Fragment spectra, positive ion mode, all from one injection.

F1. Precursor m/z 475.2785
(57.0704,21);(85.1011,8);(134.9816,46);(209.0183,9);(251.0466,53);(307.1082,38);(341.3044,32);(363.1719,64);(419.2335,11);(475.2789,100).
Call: Best ion formula, uncertain: C22H45NaO7P+. Elutes at 7.9 min.

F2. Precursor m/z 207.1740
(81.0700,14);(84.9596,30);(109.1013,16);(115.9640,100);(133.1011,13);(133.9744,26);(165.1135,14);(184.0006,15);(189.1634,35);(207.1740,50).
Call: Likely formula C14H22O ([M+H]+, ion C14H23O+). Much of the strong signal is not assigned to this ion. Elutes at 7.9 min.

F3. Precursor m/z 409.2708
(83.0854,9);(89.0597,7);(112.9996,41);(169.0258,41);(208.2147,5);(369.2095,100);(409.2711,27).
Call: Best ion formula, uncertain: C20H42O6P+. This scan alone may not settle the call. Elutes at 7.9 min.

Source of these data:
Species: Mus musculus
Mass spectrometer: Q Exactive
Study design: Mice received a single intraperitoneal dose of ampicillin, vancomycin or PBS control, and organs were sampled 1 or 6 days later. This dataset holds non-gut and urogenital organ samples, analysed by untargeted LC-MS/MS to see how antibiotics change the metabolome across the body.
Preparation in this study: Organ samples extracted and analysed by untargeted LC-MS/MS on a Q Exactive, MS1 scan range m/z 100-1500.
Sex: female
Material: blood
Study: ABX 3D Mouse Plates 22-28
